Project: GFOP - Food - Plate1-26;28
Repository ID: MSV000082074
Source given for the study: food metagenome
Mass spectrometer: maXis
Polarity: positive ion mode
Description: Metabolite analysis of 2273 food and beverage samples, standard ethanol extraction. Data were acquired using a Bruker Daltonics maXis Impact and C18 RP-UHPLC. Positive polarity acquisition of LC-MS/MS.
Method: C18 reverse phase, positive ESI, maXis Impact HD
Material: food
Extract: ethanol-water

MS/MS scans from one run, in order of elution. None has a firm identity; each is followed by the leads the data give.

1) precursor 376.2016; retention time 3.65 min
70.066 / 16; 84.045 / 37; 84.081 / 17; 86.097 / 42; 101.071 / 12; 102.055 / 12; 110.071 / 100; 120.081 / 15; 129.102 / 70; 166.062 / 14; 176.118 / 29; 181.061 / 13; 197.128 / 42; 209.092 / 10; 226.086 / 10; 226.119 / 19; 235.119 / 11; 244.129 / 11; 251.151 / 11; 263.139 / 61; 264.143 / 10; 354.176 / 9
Small ions: 120.081 C8H10N+, 102.055 C4H8NO2+, 101.071 C4H9N2O+, 86.097 C5H12N+, 84.081 C5H10N+, 84.045 C4H6NO+, 70.066 C4H8N+. Commonly read as 120.081 (phenylalanine immonium), 86.097 (leucine or isoleucine immonium), 84.081 (lysine or pipecolate immonium), though other structures fit.

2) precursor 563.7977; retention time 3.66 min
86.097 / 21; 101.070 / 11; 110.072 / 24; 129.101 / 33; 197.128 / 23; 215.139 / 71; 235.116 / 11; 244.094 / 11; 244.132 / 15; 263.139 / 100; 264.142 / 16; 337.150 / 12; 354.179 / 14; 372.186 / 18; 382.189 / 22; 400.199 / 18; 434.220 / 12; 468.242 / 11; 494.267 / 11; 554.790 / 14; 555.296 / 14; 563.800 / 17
Small ions: 101.070 C4H9N2O+, 86.097 C5H12N+. Commonly read as 86.097 (leucine or isoleucine immonium), though other structures fit.

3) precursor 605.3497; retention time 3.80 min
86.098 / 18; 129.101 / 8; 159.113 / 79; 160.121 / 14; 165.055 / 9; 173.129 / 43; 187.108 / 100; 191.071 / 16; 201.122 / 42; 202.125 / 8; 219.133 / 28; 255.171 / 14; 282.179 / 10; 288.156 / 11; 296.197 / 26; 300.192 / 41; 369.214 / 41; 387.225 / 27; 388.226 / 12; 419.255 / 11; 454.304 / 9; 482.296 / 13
[M+H]+ of C26H48N6O10; a weak lead is CC(C)CC(NC(=O)C(CO)NC(=O)C(CC(C)C)NC(=O)C(NC(=O)C(N)CO)C(C)C)C(=O)NC(CO)C(=O)O or something close to it. (p = 0.51).
Chance of each structure for C26H48N6O10 [M+H]+: CC(C)CC(NC(=O)C(CO)NC(=O)C(CC(C)C)NC(=O)C(NC(=O)C(N)CO)C(C)C)C(=O)NC(CO)C(=O)O, p=0.18; something else, p=0.82
Assigned peaks: 129.101 C6H13N2O+; 159.113 C7H15N2O2+; 165.055 C9H9O3+; 173.129 C8H17N2O2+; 187.108 C8H15N2O3+; 191.071 C11H11O3+; 255.171 C13H23N2O3+; 288.156 C12H22N3O5+; 296.197 C15H26N3O3+; 300.192 C14H26N3O4+; 387.225 C17H31N4O6+; 419.255 C23H35N2O5+; 454.304 C22H40N5O5+

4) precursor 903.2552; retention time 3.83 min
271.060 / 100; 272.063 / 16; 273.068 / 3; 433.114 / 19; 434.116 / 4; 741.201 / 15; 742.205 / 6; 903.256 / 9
Ion C42H47O22+, likely [M]+ of C42H47O22; structure open. Likely class: Flavonoids. (p = 0.92).
Chance of each structure: O=C(C=Cc1ccc(O)cc1)OCC1OC(Oc2cc3c(OC4OC(CO)C(O)C(O)C4O)cc(=O)cc-3oc2-c2ccc(O)cc2)C(OC2OC(CO)C(O)C(O)C2O)C(O)C1O as [M+H]+, p=0.05; O=C(C=Cc1ccc(O)cc1)OCC1OC(OC2C(Oc3cc4c(OC5OC(CO)C(O)C(O)C5O)cc(O)cc4[o+]c3-c3ccc(O)cc3)OC(CO)C(O)C2O)C(O)C(O)C1O as [M]+, p=0.05; something else, p=0.90
Assigned peaks: 271.060 C15H11O5+; 433.114 C21H21O10+; 741.201 C36H37O17+; 903.256 C42H47O22+ (precursor)

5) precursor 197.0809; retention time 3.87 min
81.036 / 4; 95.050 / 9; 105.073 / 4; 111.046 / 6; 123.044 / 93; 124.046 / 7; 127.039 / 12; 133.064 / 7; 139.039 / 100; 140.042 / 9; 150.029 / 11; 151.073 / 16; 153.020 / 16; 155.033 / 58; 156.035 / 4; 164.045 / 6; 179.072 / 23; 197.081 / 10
Tentatively 1-(2,4,6-trihydroxyphenyl)butan-1-one, CCCC(=O)c1c(O)cc(O)cc1O (C10H12O4, [M+H]+). Likely class: Organooxygen compounds. (p = 0.53).
Chance of each structure for C10H12O4 [M+H]+: 1-(2,4,6-trihydroxyphenyl)butan-1-one, CCCC(=O)c1c(O)cc(O)cc1O, p=0.53; 2',4',5'-Trihydroxybutyrophenone, CCCC(=O)c1cc(O)c(O)cc1O, p=0.17; 1-(2,3,5-trihydroxyphenyl)butan-1-one, CCCC(=O)c1cc(O)cc(O)c1O, p=0.03; 1-(2,3,4-trihydroxyphenyl)butan-1-one, CCCC(=O)c1ccc(O)c(O)c1O, p=0.03; something else, p=0.24
Assigned peaks: 95.050 C6H7O+; 123.044 C7H7O2+ (C3H6O2 lost); 127.039 C6H7O3+ (C4H6O lost); 133.064 C9H9O+ (CH2O2 + H2O lost); 139.039 C7H7O3+ (C3H6O lost); 155.033 C7H7O4+ (C3H6 lost); 197.081 C10H13O4+ (precursor)

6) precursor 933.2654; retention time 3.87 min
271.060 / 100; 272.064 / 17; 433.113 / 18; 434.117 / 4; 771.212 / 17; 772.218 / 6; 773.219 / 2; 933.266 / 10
Ion C43H49O23+, likely [M]+ of C43H49O23; structure open. Likely class: Flavonoids. (p = 0.84).
Chance of each structure: COc1cc(C=CC(O)=[O+]CC2OC(OC3=Cc4c(cc(O)cc4OC4OC(CO)C(O)C(O)C4O)OC3=C3C=CC(=O)C=C3)C(OC3OC(CO)C(O)C(O)C3O)C(O)C2O)ccc1O as [M]+, p=0.07; COc1cc(C=CC(=O)OCC2OC(OC3C(Oc4cc5c(OC6OC(CO)C(O)C(O)C6O)cc(=O)cc-5oc4-c4ccc(O)cc4)OC(CO)C(O)C3O)C(O)C(O)C2O)ccc1O as [M+H]+, p=0.04; something else, p=0.89
Assigned peaks: 271.060 C15H11O5+; 433.113 C21H21O10+; 771.212 C37H39O18+; 933.266 C43H49O23+ (precursor)

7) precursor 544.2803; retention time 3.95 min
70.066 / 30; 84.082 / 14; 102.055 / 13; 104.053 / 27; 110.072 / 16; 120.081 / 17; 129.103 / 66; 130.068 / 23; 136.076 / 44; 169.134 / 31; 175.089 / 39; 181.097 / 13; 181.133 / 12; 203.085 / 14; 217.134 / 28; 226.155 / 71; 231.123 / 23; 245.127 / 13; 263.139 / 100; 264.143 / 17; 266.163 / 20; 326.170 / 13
Small ions: 169.134 C9H17N2O+, 129.103 C6H13N2O+, 120.081 C8H10N+, 102.055 C4H8NO2+, 84.082 C5H10N+, 70.066 C4H8N+. Commonly read as 120.081 (phenylalanine immonium), 70.066 (proline immonium), though other structures fit.

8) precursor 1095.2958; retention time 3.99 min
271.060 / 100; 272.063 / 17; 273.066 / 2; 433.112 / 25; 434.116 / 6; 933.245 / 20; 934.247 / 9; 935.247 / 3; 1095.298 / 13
Ion C52H55O26+, likely [M]+ of C52H55O26; structure open. Likely class: Flavonoids. (p = 0.92).
Chance of each structure for C52H54O26 [M+H]+: COc1cc(C=CC(=O)OCC2OC(OC3C(Oc4cc5c(OC6OC(CO)C(O)C(O)C6O)cc(=O)cc-5oc4-c4ccc(O)cc4)OC(COC(=O)C=Cc4ccc(O)c(O)c4)C(O)C3O)C(O)C(O)C2O)ccc1O, p=0.06; COc1cc(C=CC(=O)OCC2OC(Oc3cc4c(OC5OC(CO)C(O)C(O)C5O)cc(=O)cc-4oc3-c3ccc(O)cc3)C(OC3OC(COC(=O)C=Cc4ccc(O)c(O)c4)C(O)C(O)C3O)C(O)C2O)ccc1O, p=0.05; something else, p=0.89
Assigned peaks: 271.060 C15H11O5+; 433.112 C21H21O10+; 933.245 C46H45O21+; 1095.298 C52H55O26+ (precursor)

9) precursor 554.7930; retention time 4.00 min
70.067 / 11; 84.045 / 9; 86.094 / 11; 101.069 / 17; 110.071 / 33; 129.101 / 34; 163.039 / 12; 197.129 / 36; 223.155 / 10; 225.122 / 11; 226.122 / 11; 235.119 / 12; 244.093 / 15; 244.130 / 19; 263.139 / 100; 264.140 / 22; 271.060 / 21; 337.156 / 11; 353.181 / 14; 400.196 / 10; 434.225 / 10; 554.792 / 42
Small ions: 84.045 C4H6NO+.

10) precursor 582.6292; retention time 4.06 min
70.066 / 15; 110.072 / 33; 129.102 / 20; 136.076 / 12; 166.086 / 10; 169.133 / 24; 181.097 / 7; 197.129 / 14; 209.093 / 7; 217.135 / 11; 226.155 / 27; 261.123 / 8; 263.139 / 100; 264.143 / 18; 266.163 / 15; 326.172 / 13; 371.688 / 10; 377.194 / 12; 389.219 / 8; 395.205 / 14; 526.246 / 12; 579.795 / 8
Small ions: 136.076 C8H10NO+, 70.066 C4H8N+.

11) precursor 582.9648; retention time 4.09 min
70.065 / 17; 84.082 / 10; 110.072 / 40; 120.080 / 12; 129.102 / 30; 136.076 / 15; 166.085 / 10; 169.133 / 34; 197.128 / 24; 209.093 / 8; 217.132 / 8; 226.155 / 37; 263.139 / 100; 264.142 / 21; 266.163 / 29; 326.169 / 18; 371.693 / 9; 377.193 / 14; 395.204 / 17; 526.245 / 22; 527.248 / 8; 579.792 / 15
Small ions: 120.080 C8H10N+, 70.065 C4H8N+. Commonly read as 70.065 (proline immonium), though other structures fit.

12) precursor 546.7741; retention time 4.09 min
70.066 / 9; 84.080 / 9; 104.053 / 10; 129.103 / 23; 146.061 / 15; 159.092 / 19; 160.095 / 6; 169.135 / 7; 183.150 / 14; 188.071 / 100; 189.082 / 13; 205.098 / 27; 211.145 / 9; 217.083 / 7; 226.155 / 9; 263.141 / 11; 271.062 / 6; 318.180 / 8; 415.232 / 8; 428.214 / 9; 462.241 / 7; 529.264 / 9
Small ions: 129.103 C6H13N2O+, 84.080 C5H10N+.

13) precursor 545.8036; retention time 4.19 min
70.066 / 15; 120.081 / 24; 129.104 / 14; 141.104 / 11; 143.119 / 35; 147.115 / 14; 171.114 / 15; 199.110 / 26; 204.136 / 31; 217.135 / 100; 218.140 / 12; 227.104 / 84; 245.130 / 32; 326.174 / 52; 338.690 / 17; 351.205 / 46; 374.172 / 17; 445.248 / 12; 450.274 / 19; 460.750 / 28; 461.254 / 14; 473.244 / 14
Small ions: 143.119 C7H15N2O+, 120.081 C8H10N+. Commonly read as 120.081 (phenylalanine immonium), though other structures fit.

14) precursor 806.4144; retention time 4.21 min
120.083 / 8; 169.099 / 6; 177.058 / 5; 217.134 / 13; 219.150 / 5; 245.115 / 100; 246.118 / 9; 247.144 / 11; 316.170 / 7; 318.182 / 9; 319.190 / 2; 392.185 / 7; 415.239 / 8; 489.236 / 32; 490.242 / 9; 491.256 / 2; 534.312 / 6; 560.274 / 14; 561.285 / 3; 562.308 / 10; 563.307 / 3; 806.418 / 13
[M+H]+ of C41H55N7O10; a weak lead is CC(NC(=O)C(NC(=O)C(N)Cc1ccccc1)C(C)C)C(=O)N1CCCC1C(=O)NC(Cc1ccccc1)C(=O)N1CCCC1C(=O)NC(CCC(=O)O)C(=O)O or something close to it. Likely class: Carboxylic acids and derivatives. (p = 0.59).
Chance of each structure for C41H55N7O10 [M+H]+: CC(NC(=O)C(NC(=O)C(N)Cc1ccccc1)C(C)C)C(=O)N1CCCC1C(=O)NC(Cc1ccccc1)C(=O)N1CCCC1C(=O)NC(CCC(=O)O)C(=O)O, p=0.59; something else, p=0.41
Assigned peaks: 217.134 C13H17N2O+; 219.150 C13H19N2O+; 247.144 C14H19N2O2+; 318.182 C17H24N3O3+

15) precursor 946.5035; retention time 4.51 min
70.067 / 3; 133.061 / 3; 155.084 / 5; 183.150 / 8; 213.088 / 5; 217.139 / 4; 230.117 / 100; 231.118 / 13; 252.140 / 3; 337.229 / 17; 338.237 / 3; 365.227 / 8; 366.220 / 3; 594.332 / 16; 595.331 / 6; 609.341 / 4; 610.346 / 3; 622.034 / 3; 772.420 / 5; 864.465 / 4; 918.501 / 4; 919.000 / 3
Tentative composition C48H68N9O11+. This ion alone may not settle the call. (p = 0.51).
Assigned peaks: 155.084 C12H11+; 183.150 C10H19N2O+; 230.117 C14H16NO2+

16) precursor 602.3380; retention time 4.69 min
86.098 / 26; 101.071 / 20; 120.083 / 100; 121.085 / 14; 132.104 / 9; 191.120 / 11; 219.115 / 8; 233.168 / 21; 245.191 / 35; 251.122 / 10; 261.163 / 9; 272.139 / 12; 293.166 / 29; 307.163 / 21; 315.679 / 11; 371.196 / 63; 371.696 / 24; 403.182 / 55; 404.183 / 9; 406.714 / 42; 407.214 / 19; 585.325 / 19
Small ions: 101.071 C4H9N2O+.

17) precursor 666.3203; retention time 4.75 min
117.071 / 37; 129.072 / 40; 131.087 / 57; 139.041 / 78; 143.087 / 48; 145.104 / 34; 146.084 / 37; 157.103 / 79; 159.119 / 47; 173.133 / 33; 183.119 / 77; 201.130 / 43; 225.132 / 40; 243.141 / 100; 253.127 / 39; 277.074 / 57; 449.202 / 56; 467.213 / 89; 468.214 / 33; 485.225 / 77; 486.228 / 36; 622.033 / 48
Small ions: 173.133 C13H17+.

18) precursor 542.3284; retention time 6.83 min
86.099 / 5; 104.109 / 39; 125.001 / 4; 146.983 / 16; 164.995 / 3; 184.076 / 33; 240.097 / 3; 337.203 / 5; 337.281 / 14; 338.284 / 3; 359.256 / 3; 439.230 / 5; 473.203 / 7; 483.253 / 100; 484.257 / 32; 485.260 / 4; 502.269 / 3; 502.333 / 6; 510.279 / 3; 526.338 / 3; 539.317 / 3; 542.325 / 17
Tentatively the lipid LPC 20:5 (C28H48NO7P, [M+H]+). A better scan would help confirm this. (p = 0.64).
Assigned peaks: 146.983 C4H4O4P+; 184.076 C12H10NO+; 483.253 C25H40O7P+ (C3H9N lost); 542.325 C28H49NO7P+ (precursor)

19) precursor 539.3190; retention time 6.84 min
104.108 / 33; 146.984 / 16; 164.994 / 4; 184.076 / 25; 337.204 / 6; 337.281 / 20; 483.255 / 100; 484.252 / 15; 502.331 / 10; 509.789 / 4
Losses from the precursor: C4H8 to 483.255. Small ions: 104.108 C5H14NO+. Commonly read as 104.108 (choline), though other structures fit.

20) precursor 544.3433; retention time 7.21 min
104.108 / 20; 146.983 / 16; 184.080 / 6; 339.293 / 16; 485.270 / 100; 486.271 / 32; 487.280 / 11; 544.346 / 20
Tentative composition C28H51NO7P+. A better scan would help confirm this.

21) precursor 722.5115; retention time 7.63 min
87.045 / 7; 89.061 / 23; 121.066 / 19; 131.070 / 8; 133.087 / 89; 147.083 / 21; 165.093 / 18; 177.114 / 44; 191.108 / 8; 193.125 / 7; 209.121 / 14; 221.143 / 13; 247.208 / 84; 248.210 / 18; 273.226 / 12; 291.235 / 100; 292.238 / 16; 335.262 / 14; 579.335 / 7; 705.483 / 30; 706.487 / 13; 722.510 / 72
Tentative composition C41H73NO7P+. The call may need more than this one scan.

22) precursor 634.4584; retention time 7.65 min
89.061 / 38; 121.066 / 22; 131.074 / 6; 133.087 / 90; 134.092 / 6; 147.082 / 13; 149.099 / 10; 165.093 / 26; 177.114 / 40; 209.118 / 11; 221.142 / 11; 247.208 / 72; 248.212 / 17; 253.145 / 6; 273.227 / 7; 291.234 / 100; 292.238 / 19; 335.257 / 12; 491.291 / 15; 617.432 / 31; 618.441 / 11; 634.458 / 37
Losses from the precursor: NH3 to 617.432. Small ions: 133.087 C6H13O3+. Commonly read as 133.087 (polyethylene glycol unit), though other structures fit.
